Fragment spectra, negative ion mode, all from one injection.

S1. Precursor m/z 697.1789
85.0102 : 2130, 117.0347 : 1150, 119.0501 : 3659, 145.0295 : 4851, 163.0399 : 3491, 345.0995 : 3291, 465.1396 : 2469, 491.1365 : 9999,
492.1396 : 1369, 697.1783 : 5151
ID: Not annotated. Collision energy 27.5.

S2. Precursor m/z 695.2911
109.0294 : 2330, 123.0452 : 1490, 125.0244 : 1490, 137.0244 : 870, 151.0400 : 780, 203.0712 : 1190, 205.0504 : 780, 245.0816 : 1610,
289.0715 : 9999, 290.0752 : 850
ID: Tentative formulas, best first: C34H47O15- (score 0.73, explains 100%). The first would be C34H48O15 as [M-H]-. Under C34H47O15-: peaks explained: 289.0715 C15H13O6-, 245.0816 C14H13O4-, 205.0504 C11H9O4-, 203.0712 C12H11O3-, 151.0400 C8H7O3-, 137.0244 C7H5O3-, 125.0244 C6H5O3-, 123.0452 C7H7O2-, 109.0294 C6H5O2-. Collision energy 27.5.

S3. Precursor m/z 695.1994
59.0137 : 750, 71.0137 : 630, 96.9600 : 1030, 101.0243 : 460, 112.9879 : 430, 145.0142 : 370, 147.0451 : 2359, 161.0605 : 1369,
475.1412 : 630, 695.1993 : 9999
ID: Tentative formulas, best first: C36H39O10S2- (score 0.09, explains 96%). Fragments with one fitting formula: 101.0243 C4H5O3-, 71.0137 C3H3O2-, 59.0137 C2H3O2-. Collision energy 27.5.

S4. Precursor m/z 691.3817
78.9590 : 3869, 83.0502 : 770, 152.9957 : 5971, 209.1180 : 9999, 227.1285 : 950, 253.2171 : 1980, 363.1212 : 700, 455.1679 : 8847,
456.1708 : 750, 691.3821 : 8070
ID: Tentative composition C34H60O12P-. Collision energy 27.5.
Peak assignments: 78.9590 = O3P-; 83.0502 = C5H7O-; 152.9957 = C3H6O5P-; 209.1180 = C12H17O3-; 227.1285 = C12H19O4-; 253.2171 = C16H29O2-; 363.1212 = C15H24O8P-; 455.1679 = C18H32O11P-; 691.3821 = precursor

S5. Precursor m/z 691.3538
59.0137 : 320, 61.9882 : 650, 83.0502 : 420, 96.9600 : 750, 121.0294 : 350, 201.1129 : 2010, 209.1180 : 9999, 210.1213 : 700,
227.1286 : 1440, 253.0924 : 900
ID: Tentative composition C33H55O15-. (p = 0.51). Collision energy 27.5.
Peak assignments: 83.0502 = C5H7O-; 201.1129 = C10H17O4-; 209.1180 = C12H17O3-; 227.1286 = C12H19O4-; 253.0924 = C9H17O8-

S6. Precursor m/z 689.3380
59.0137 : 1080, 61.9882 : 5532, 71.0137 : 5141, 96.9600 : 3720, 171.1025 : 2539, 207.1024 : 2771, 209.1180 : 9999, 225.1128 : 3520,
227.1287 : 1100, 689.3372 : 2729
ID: Tentative composition C33H53O15-. (p = 0.81). Collision energy 27.5.
Peak assignments: 59.0137 = C2H3O2-; 71.0137 = C3H3O2-; 171.1025 = C9H15O3-; 207.1024 = C12H15O3-; 209.1180 = C12H17O3-; 225.1128 = C12H17O4-; 227.1287 = C12H19O4-; 689.3372 = precursor

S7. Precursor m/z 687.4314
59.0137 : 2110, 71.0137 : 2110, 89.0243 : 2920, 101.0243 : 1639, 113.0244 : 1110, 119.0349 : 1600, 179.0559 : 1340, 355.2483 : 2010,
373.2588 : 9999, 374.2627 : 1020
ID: Tentative composition C36H63O12-. (p = 0.82). Collision energy 27.5.
Peak assignments: 59.0137 = C2H3O2-; 71.0137 = C3H3O2-; 89.0243 = C3H5O3-; 101.0243 = C4H5O3-; 113.0244 = C5H5O3-; 119.0349 = C4H7O4-; 179.0559 = C6H11O6-; 355.2483 = C20H35O5-; 373.2588 = C20H37O6-

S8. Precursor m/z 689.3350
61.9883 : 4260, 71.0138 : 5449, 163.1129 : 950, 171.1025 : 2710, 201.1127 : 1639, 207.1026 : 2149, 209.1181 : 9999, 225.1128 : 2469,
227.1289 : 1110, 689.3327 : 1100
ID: Tentative composition C33H53O15-. (p = 0.81). Collision energy 27.5.
Peak assignments: 71.0138 = C3H3O2-; 163.1129 = C11H15O-; 171.1025 = C9H15O3-; 201.1127 = C10H17O4-; 207.1026 = C12H15O3-; 209.1181 = C12H17O3-; 225.1128 = C12H17O4-; 227.1289 = C12H19O4-; 689.3327 = precursor

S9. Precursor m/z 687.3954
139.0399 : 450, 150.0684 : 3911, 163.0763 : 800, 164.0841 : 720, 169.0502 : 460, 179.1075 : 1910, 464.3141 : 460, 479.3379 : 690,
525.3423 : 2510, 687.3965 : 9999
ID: Precursor loses C6H10O5 to 525.3423. Collision energy 27.5.

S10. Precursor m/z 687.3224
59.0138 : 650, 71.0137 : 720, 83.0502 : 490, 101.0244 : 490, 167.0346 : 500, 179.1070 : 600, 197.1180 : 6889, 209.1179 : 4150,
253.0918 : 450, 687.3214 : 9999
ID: C33H51O15-; most likely C33H52O15 as [M-H]-. No structure assigned. (p = 0.86). Collision energy 27.5.
Peak assignments: 59.0138 = C2H3O2-; 71.0137 = C3H3O2-; 83.0502 = C5H7O-; 101.0244 = C4H5O3-; 167.0346 = C8H7O4-; 197.1180 = C11H17O3-; 209.1179 = C12H17O3-; 687.3214 = precursor

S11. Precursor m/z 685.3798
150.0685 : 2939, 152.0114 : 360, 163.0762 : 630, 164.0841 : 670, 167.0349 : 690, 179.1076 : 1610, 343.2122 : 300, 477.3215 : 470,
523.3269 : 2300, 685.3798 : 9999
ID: Tentative composition C35H57O13-. (p = 0.81). Collision energy 27.5.
Peak assignments: 150.0685 = C9H10O2-•; 152.0114 = C7H4O4-•; 163.0762 = C10H11O2-; 164.0841 = C10H12O2-•; 167.0349 = C8H7O4-; 179.1076 = C11H15O2-; 343.2122 = C18H31O6-; 477.3215 = C28H45O6-; 523.3269 = C29H47O8-; 685.3798 = precursor

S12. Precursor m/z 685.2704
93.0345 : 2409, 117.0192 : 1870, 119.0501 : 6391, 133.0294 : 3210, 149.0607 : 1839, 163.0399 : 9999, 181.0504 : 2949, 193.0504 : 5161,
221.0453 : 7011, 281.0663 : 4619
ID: Tentative composition C32H45O16-. (p = 0.68). Collision energy 27.5.
Peak assignments: 93.0345 = C6H5O-; 117.0192 = C4H5O4-; 119.0501 = C8H7O-; 133.0294 = C8H5O2-; 149.0607 = C9H9O2-; 163.0399 = C9H7O3-; 181.0504 = C9H9O4-; 193.0504 = C10H9O4-; 221.0453 = C11H9O5-; 281.0663 = C13H13O7-

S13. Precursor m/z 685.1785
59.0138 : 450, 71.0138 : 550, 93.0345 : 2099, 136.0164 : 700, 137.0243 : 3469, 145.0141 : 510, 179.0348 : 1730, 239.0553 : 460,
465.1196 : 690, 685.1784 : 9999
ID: Tentative composition C33H33O16-. (p = 0.55). Collision energy 27.5.
Peak assignments: 59.0138 = C2H3O2-; 71.0138 = C3H3O2-; 93.0345 = C6H5O-; 136.0164 = C7H4O3-•; 137.0243 = C7H5O3-; 145.0141 = C5H5O5-; 179.0348 = C9H7O4-; 465.1196 = C25H21O9-; 685.1784 = precursor

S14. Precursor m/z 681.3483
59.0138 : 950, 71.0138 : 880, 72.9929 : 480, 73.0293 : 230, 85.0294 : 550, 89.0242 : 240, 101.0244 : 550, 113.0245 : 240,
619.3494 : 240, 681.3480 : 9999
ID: Tentative composition C35H53O13-. (p = 0.61). Collision energy 27.5.
Peak assignments: 59.0138 = C2H3O2-; 71.0138 = C3H3O2-; 72.9929 = C2HO3-; 73.0293 = C3H5O2-; 85.0294 = C4H5O2-; 89.0242 = C3H5O3-; 101.0244 = C4H5O3-; 113.0245 = C5H5O3-; 619.3494 = C34H51O10-; 681.3480 = precursor

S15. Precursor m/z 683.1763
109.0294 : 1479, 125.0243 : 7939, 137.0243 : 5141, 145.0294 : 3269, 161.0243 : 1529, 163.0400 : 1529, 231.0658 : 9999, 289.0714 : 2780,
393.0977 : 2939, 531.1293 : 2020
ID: Tentative formulas, best first: C37H31O13- (score 0.62, explains 96%). The first would be C37H32O13 as [M-H]-. Under C37H31O13-: main product ions: 531.1293 C29H23O10-, 393.0977 C22H17O7-, 289.0714 C15H13O6-, 231.0658 C13H11O4-, 163.0400 C9H7O3-, 161.0243 C9H5O3-, 145.0294 C9H5O2-, 137.0243 C7H5O3-, 125.0243 C6H5O3-, 109.0294 C6H5O2-. Collision energy 27.5.

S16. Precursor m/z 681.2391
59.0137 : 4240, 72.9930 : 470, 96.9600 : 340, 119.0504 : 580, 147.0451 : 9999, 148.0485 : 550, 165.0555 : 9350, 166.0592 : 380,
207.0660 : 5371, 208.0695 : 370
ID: Tentative composition C32H41O16-. (p = 0.70). Collision energy 27.5.
Peak assignments: 59.0137 = C2H3O2-; 72.9930 = C2HO3-; 119.0504 = C8H7O-; 147.0451 = C9H7O2-; 165.0555 = C9H9O3-; 207.0660 = C11H11O4-

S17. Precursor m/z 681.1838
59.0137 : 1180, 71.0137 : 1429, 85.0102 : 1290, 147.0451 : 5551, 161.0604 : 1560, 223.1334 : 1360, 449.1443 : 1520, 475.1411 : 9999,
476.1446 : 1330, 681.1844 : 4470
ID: Tentative composition C34H33O15-. (p = 0.57). Collision energy 27.5.
Peak assignments: 59.0137 = C2H3O2-; 71.0137 = C3H3O2-; 147.0451 = C9H7O2-; 161.0604 = C10H9O2-; 223.1334 = C13H19O3-; 449.1443 = C22H25O10-; 475.1411 = C27H23O8-; 681.1844 = precursor

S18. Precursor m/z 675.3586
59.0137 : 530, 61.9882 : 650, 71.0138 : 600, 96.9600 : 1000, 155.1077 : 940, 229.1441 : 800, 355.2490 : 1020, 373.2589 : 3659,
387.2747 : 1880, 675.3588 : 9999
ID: Fragments with one fitting formula: 71.0138 C3H3O2-, 59.0137 C2H3O2-. Collision energy 27.5.

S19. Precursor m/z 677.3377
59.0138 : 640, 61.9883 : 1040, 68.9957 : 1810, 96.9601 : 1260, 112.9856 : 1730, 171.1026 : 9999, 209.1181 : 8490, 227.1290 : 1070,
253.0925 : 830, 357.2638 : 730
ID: Tentative composition C32H53O15-. (p = 0.81). Collision energy 27.5.
Peak assignments: 59.0138 = C2H3O2-; 171.1026 = C9H15O3-; 209.1181 = C12H17O3-; 227.1290 = C12H19O4-; 253.0925 = C9H17O8-; 357.2638 = C20H37O5-

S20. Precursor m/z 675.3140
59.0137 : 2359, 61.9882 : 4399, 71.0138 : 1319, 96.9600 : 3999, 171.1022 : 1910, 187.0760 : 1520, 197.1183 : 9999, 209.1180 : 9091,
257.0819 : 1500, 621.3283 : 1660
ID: Fragments with one fitting formula: 71.0138 C3H3O2-, 59.0137 C2H3O2-. Collision energy 27.5.

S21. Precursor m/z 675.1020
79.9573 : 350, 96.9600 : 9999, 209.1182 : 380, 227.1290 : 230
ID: C30H27O16S-; most likely C30H28O16S as [M-H]-. No structure assigned. (p = 0.90). Collision energy 27.5.
Peak assignments: 96.9600 = HO4S-

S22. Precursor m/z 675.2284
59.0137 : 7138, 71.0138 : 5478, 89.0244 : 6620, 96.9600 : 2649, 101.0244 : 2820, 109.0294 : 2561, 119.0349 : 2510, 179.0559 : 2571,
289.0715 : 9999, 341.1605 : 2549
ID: Tentative composition C33H39O15-. (p = 0.57). Collision energy 27.5.
Peak assignments: 59.0137 = C2H3O2-; 71.0138 = C3H3O2-; 89.0244 = C3H5O3-; 101.0244 = C4H5O3-; 109.0294 = C6H5O2-; 119.0349 = C4H7O4-; 179.0559 = C6H11O6-; 289.0715 = C15H13O6-; 341.1605 = C17H25O7-

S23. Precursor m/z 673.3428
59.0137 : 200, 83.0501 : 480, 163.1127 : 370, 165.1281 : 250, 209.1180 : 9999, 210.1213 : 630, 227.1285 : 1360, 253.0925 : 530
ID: Probably MGDG 24:4;O4, C33H54O14, as [M-H]-. (p = 0.75). Collision energy 27.5.
Peak assignments: 83.0501 = C5H7O-; 209.1180 = C12H17O3-; 227.1285 = C12H19O4-; 253.0925 = C9H17O8-

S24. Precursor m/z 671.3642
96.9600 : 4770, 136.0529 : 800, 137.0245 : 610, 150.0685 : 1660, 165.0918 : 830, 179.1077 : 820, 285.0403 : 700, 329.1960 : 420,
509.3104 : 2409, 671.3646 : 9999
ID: Tentative formulas, best first: C38H55O8S- (score 0.13, explains 97%). Precursor loses C6H10O5 to 509.3104. Collision energy 27.5.

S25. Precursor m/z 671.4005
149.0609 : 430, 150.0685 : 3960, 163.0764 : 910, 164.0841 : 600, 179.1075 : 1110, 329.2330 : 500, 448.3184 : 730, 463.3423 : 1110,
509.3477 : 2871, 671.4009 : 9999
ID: C35H59O12-; most likely C35H60O12 as [M-H]-. No structure assigned. Likely class: Prenol lipids. (p = 0.89). Collision energy 27.5.
Peak assignments: 149.0609 = C9H9O2-; 150.0685 = C9H10O2-•; 163.0764 = C10H11O2-; 164.0841 = C10H12O2-•; 179.1075 = C11H15O2-; 329.2330 = C18H33O5-; 448.3184 = C27H44O5-•; 463.3423 = C28H47O5-; 509.3477 = C29H49O7-; 671.4009 = precursor

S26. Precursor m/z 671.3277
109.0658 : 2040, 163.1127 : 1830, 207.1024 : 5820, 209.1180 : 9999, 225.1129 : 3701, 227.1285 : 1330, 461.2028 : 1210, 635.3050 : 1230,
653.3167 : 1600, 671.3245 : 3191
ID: Tentative composition C33H51O14-. (p = 0.89). Collision energy 27.5.
Peak assignments: 109.0658 = C7H9O-; 163.1127 = C11H15O-; 207.1024 = C12H15O3-; 209.1180 = C12H17O3-; 225.1129 = C12H17O4-; 227.1285 = C12H19O4-; 461.2028 = C21H33O11-; 653.3167 = C33H49O13-; 671.3245 = precursor

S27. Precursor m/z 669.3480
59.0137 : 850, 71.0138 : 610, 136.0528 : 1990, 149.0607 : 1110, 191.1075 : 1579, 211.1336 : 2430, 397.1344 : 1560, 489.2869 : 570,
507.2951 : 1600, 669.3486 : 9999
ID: Tentative composition C34H53O13-. (p = 0.52). Collision energy 27.5.
Peak assignments: 59.0137 = C2H3O2-; 71.0138 = C3H3O2-; 136.0528 = C8H8O2-•; 149.0607 = C9H9O2-; 191.1075 = C12H15O2-; 211.1336 = C12H19O3-; 397.1344 = C15H25O12-; 489.2869 = C28H41O7-; 507.2951 = C28H43O8-; 669.3486 = precursor

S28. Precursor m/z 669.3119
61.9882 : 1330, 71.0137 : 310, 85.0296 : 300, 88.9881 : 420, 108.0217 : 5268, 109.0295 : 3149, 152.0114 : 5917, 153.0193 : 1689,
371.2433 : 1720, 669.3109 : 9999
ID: Tentative formulas, best first: C33H49O14- (score 0.82, explains 90%). Under C33H49O14-: fragments: 371.2433 C20H35O6-, 153.0193 C7H5O4-, 109.0295 C6H5O2-, 88.9881 C2HO4-, 85.0296 C4H5O2-, 71.0137 C3H3O2-. Collision energy 27.5.

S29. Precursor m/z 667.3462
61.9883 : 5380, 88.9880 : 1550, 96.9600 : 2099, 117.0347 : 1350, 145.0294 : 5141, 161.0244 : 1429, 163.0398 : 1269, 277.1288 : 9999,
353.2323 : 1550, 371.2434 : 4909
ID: Not annotated. Collision energy 27.5.

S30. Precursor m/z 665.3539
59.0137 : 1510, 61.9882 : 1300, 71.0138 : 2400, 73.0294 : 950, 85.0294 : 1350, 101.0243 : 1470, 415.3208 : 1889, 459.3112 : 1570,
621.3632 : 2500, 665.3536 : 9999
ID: Precursor loses CO2 to 621.3632. Fragments with one fitting formula: 101.0243 C4H5O3-, 85.0294 C4H5O2-, 73.0294 C3H5O2-, 71.0138 C3H3O2-, 59.0137 C2H3O2-. Collision energy 27.5.

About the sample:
Species named by the depositors: Salix chienii
Acquired on: Q Exactive
Dataset: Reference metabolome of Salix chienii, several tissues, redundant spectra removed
